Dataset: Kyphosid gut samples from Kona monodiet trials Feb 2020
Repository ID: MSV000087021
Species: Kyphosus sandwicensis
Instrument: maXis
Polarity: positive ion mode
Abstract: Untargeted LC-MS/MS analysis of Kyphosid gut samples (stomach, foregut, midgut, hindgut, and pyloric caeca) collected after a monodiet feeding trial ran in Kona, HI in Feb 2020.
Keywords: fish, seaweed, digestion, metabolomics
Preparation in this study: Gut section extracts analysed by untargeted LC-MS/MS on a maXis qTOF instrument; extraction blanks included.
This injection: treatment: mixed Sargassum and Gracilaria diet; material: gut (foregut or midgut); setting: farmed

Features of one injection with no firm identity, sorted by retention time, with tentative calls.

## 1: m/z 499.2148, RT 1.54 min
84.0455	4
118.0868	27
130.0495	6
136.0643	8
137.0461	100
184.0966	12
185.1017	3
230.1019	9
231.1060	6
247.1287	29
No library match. No confident formula. Low-mass fragments fit 137.0461 C5H5N4O+, 118.0868 C5H12NO2+.

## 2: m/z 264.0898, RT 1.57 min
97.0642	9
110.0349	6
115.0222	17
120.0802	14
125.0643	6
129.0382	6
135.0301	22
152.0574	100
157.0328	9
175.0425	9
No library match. No confident formula. Low-mass fragments fit 135.0301 C5H3N4O+, 110.0349 C4H4N3O+.

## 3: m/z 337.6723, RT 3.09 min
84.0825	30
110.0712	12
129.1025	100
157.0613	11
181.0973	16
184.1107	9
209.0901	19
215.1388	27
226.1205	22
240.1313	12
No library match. No confident formula. Low-mass fragments fit 129.1025 C6H13N2O+, 110.0712 C5H8N3+.

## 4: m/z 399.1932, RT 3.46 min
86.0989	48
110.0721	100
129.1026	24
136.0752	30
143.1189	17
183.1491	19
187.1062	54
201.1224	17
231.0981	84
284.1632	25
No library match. No confident formula. Low-mass fragments fit 129.1026 C6H13N2O+.

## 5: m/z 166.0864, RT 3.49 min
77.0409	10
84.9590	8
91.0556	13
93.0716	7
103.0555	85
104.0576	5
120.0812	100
Tentative composition C9H12NO2+. Possibly formed in the source.

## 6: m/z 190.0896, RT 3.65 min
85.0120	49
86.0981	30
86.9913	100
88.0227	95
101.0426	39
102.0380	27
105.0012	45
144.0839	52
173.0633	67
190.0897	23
Ion formula C8H16NO2S+; adduct and structure open.

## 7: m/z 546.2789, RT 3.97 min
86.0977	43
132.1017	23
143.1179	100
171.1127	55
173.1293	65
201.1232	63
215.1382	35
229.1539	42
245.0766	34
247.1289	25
Tentative composition C23H40N5O10+. This spectrum alone may not be enough to confirm it.
Peaks: 247.1289 C10H19N2O5+ | 245.0766 C9H13N2O6+ | 201.1232 C9H17N2O3+ | 173.1293 C8H17N2O2+ | 171.1127 C8H15N2O2+ | 143.1179 C7H15N2O+ | 132.1017 C6H14NO2+

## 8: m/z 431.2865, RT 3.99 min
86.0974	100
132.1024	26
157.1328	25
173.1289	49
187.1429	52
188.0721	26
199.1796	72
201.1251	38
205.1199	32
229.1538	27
Tentative composition C20H39N4O6+.

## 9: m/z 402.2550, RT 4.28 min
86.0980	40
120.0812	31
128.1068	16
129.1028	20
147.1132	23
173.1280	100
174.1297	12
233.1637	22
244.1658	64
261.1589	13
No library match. No confident formula. Low-mass fragments fit 147.1132 C6H15N2O2+, 129.1028 C6H13N2O+, 120.0812 C8H10N+. Possible markers: 120.0812 (phenylalanine immonium).

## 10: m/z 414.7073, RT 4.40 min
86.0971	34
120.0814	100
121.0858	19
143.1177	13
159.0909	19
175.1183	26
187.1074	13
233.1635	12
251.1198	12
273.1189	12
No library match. No confident formula. Low-mass fragments fit 120.0814 C8H10N+, 86.0971 C5H12N+. Possible markers: 120.0814 (phenylalanine immonium), 86.0971 (leucine or isoleucine immonium).

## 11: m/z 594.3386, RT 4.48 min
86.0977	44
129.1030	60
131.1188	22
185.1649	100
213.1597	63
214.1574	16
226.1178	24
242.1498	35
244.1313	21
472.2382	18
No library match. No confident formula. Low-mass fragments fit 129.1030 C6H13N2O+.

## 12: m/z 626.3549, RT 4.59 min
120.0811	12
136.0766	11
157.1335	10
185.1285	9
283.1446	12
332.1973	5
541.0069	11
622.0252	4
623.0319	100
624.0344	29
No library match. No confident formula. Low-mass fragments fit 157.1335 C8H17N2O+, 120.0811 C8H10N+.

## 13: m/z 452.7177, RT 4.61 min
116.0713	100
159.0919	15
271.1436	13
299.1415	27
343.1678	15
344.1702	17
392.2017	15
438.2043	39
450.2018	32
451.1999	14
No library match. No confident formula. Low-mass fragments fit 159.0919 C10H11N2+, 116.0713 C5H10NO2+.

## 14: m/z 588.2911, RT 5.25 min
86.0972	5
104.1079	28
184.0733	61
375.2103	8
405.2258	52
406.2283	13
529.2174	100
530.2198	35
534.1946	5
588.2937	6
Likely formula C26H48NO10P ([M+Na]+, ion C26H48NNaO10P+).
Peaks: 588.2937 C26H48NNaO10P+ (precursor) | 529.2174 C23H39NaO10P+ | 104.1079 C5H14NO+ | 86.0972 C5H12N+
Possible structures for C26H48NO10P [M+Na]+ (probability): CCCCCC(O)C=CC1C(O)CC(O)C1CC=CCC(=O)OC(CO)COP(=O)([O-])OCC[N+](C)(C)C (in silico): 0.19 | other: 0.81

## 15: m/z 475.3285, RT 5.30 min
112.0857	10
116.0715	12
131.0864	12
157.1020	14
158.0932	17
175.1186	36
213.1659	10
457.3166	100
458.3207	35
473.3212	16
Likely formula C26H42N4O4 ([M+H]+, ion C26H43N4O4+).
